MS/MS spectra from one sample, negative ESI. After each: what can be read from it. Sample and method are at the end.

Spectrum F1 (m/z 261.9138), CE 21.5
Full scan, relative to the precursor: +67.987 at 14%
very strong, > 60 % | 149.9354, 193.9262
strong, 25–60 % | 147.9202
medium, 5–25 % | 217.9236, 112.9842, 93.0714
Reads as inorganic or metal-containing ion. Retention time: 23.8 min.

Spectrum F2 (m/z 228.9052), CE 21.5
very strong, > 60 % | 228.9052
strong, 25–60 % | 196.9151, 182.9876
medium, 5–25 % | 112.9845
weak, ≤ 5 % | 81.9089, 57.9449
Reads as inorganic or metal-containing ion. Retention time: 23.8 min.

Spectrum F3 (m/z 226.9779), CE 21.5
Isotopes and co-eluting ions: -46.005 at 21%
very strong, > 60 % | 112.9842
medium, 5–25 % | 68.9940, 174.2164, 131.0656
Reads as inorganic or metal-containing ion. This scan alone may not settle the call. Retention time: 23.8 min.

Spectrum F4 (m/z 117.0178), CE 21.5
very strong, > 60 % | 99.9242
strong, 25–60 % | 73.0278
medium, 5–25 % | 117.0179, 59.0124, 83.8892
Reads as inorganic or metal-containing ion. The spectrum may be mixed. Retention time: 23.8 min.

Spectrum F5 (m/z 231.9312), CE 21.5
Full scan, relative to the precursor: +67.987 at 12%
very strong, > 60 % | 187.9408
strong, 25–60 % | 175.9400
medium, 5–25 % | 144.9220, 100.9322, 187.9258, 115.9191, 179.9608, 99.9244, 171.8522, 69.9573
Reads as inorganic or metal-containing ion. Retention time: 23.8 min.

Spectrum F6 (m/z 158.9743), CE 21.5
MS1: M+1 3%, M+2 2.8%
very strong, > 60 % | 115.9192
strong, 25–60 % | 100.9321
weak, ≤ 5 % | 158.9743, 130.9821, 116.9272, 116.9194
Reads as inorganic or metal-containing ion. Retention time: 23.8 min.

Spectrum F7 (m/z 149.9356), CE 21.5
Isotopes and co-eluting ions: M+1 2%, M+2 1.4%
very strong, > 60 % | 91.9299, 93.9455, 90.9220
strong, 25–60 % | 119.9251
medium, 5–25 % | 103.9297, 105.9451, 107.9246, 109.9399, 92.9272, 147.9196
Reads as inorganic or metal-containing ion. Retention time: 23.8 min.

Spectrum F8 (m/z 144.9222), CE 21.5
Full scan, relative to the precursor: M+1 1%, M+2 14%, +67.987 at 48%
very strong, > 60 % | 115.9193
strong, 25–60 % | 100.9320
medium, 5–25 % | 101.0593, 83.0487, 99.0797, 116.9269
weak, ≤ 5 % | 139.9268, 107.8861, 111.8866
Reads as inorganic or metal-containing ion. Retention time: 23.9 min.

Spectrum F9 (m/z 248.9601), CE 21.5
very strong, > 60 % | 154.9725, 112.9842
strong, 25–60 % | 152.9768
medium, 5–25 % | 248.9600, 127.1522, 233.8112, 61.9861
Reads as inorganic or metal-containing ion. Retention time: 23.9 min.

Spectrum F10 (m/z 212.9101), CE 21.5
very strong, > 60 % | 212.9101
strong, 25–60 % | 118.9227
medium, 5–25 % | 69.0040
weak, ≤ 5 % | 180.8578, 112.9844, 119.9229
Reads as inorganic or metal-containing ion. Retention time: 23.9 min.

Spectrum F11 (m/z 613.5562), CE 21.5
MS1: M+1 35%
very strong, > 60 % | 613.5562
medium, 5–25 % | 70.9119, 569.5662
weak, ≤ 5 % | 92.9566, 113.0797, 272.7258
Reads as inorganic or metal-containing ion. Retention time: 23.9 min.

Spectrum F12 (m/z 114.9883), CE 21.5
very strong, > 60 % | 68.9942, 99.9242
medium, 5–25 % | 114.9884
Reads as inorganic or metal-containing ion. This scan alone may not settle the call. The spectrum may be mixed. Retention time: 23.9 min.

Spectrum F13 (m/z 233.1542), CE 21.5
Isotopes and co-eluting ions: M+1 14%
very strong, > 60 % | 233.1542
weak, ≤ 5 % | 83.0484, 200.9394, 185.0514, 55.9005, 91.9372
Reads as inorganic or metal-containing ion. This scan alone may not settle the call. Retention time: 23.9 min.

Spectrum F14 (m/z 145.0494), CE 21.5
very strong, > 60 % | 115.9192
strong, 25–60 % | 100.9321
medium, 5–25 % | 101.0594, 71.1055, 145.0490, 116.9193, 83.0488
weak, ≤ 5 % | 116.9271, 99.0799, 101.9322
Reads as inorganic or metal-containing ion. The spectrum may be mixed. Retention time: 23.9 min.

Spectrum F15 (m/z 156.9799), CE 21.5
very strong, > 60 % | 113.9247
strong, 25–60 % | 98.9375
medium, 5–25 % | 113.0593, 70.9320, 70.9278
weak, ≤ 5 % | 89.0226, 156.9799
Reads as inorganic or metal-containing ion. Retention time: 23.9 min.

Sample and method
Organism or sample type: Solanum lycopersicum
Instrument: Thermo Q Exactive Plus Orbitrap
Sample: strain: Moneymaker; treatment: hypoxia (48 h waterlogging); extract: isopropanol/chloroform/methanol lipid extraction; material: roots; method: C30 reversed phase, negative mode; chromatography: Reversed phase; Thermo Accucore C30 (150 x 2.1mm,2.6um)
Dataset: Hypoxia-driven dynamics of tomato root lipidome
